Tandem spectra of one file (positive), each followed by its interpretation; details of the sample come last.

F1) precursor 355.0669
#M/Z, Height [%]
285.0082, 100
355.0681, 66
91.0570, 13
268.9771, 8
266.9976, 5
Reads as siloxane background ion. It comes off at 0.1 min.

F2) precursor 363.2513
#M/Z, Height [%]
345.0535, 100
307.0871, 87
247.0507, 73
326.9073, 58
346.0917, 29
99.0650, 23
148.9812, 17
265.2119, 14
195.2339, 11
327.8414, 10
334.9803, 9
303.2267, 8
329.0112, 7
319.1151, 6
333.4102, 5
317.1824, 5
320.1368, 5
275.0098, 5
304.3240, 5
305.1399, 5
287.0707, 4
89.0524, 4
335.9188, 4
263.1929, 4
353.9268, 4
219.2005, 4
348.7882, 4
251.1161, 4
Best ion formula, uncertain: C22H35O4+. A better scan would help confirm this. Much of the strong signal is not assigned to this ion. It comes off at 0.8 min.

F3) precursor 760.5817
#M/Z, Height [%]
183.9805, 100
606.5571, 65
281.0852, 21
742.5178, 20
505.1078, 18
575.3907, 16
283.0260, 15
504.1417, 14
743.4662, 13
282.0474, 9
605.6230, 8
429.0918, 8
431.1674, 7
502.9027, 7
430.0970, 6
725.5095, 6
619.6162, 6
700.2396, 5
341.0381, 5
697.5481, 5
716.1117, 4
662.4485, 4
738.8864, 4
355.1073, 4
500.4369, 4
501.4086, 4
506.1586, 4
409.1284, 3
Ion formula C42H83NO8P+; adduct and structure open. It comes off at 0.3 min.

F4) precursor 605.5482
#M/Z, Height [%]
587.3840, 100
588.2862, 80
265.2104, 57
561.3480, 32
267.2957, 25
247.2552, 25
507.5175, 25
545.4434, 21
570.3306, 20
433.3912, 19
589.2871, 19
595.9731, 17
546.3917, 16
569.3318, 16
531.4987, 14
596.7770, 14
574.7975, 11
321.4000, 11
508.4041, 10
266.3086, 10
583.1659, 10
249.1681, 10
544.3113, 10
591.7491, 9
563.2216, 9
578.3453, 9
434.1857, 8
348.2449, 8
Ion formula C39H73O4+; adduct and structure open. A better scan would help confirm this. Much of the strong signal is not assigned to this ion. It comes off at 0.8 min.

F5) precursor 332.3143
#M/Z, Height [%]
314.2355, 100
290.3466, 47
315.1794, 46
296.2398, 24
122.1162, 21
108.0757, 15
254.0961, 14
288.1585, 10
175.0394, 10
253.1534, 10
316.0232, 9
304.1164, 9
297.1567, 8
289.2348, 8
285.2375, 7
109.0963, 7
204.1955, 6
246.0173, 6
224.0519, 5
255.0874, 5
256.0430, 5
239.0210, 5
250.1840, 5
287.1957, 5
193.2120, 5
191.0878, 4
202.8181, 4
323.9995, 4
Best ion formula, uncertain: C19H42NO3+. Much of the strong signal is not assigned to this ion. It comes off at 1.9 min.

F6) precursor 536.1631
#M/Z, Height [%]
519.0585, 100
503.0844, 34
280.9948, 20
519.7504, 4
Reads as siloxane background ion. A better scan would help confirm this. It comes off at 1.3 min.

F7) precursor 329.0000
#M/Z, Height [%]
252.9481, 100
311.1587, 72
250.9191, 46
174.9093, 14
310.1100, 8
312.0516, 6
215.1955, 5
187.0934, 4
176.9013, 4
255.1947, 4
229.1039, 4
Reads as inorganic or metal-containing ion. A better scan would help confirm this. It comes off at 1.7 min.

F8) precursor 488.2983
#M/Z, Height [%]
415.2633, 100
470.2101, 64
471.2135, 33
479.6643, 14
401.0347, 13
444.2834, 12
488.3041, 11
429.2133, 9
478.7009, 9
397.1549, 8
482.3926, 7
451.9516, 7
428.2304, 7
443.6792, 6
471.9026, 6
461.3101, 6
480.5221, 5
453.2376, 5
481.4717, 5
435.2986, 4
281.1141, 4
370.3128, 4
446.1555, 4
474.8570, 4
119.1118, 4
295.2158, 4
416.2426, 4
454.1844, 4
Best ion formula, uncertain: C28H42NO6+. A better scan would help confirm this. Much of the strong signal is not assigned to this ion. It comes off at 0.8 min.

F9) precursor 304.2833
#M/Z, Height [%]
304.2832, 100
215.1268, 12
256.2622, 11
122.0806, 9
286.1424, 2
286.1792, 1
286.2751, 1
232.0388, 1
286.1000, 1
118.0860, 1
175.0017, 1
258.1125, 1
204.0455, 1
Ion formula C17H38NO3+; adduct and structure open. It comes off at 0.4 min.
Fragment ions: 304.2832 C17H38NO3+ precursor; 256.2622 C16H34NO+ (CH4O2 lost); 122.0806 C4H12NO3+; 118.0860 C5H12NO2+

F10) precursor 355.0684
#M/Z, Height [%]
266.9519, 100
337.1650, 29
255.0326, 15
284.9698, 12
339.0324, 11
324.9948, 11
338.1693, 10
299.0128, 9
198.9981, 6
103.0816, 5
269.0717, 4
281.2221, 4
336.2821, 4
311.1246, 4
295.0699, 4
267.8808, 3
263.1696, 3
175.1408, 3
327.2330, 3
Reads as siloxane background ion. A better scan would help confirm this. It comes off at 1.3 min.

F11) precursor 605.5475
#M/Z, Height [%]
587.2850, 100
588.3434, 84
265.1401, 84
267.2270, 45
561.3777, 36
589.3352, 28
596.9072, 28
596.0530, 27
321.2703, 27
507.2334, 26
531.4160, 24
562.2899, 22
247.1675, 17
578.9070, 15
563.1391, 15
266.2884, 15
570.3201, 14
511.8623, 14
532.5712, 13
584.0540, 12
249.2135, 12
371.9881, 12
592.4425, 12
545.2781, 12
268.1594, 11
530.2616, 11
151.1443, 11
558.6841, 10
Ion formula C39H73O4+; adduct and structure open. A better scan would help confirm this. Much of the strong signal is not assigned to this ion. It comes off at 1.8 min.

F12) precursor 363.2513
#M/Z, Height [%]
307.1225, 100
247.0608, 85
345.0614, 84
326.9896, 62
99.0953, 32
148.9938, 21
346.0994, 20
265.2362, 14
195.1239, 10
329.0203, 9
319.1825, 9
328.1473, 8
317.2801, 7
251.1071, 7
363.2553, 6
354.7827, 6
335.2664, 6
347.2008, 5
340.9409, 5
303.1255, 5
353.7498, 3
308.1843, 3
Best ion formula, uncertain: C22H35O4+. A better scan would help confirm this. Much of the strong signal is not assigned to this ion. It comes off at 1.8 min.

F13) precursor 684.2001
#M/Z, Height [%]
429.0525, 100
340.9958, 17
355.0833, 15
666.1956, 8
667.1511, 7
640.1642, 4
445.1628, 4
Reads as siloxane background ion. A better scan would help confirm this. It comes off at 1.6 min.

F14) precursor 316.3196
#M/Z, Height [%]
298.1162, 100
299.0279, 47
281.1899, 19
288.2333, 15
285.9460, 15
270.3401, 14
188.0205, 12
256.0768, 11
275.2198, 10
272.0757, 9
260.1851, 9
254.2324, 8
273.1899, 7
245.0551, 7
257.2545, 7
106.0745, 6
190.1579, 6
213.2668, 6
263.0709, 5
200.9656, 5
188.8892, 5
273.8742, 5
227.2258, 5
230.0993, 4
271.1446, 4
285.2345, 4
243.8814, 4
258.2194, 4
Best ion formula, uncertain: C19H42NO2+. Much of the strong signal is not assigned to this ion. It comes off at 1.8 min.

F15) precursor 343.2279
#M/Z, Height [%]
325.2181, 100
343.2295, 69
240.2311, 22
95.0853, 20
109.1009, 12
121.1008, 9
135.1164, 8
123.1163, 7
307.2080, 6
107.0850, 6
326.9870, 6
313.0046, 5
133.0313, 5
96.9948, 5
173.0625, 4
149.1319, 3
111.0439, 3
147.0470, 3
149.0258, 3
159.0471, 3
Precursor loses H2O to 325.2181. Small ions: 135.1164 C10H15+, 123.1163 C9H15+, 121.1008 C9H13+, 109.1009 C8H13+, 107.0850 C8H11+, 95.0853 C7H11+. Candidate ion formulas, none certain: C19H35O3S+ (81% of fragment height). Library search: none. It comes off at 0.5 min.

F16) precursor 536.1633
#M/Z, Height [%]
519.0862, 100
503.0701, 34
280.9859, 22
Reads as siloxane background ion. A better scan would help confirm this. It comes off at 0.2 min.

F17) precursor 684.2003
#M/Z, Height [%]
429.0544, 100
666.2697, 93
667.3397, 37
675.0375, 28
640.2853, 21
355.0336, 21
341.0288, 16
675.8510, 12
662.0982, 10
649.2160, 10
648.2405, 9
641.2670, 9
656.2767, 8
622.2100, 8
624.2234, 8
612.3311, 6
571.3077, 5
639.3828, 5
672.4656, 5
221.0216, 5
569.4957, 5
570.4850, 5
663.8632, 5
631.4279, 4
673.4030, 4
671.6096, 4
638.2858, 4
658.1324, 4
Reads as siloxane background ion. A better scan would help confirm this. It comes off at 0.4 min.

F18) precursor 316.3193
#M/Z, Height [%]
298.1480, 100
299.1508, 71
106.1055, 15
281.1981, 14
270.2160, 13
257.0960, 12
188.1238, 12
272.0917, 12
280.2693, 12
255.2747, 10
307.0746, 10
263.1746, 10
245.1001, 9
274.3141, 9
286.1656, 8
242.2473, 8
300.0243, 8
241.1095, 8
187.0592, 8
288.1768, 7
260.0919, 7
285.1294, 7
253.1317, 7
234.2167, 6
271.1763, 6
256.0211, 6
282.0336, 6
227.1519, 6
Best ion formula, uncertain: C19H42NO2+. Much of the strong signal is not assigned to this ion. It comes off at 0.7 min.

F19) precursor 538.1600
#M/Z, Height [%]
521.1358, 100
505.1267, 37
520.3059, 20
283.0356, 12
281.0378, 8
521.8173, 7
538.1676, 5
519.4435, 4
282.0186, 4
Candidate ion formulas, none certain: C27H28N3O7S+ (52% of fragment height); C21H27F3N3O10+ (52% of fragment height). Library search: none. It comes off at 1.5 min.

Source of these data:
Species: Homo sapiens
Instrument: LTQ Orbitrap Velos
Preparation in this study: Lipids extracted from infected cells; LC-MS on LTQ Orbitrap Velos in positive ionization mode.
Run details: treatment: icSARS-CoV delta ORF6 mutant infection; dose: MOI 5; material: cells; time: 72 h post-infection; method: lipidomics, positive ionization, LTQ Orbitrap Velos; strain: 2B4
Study: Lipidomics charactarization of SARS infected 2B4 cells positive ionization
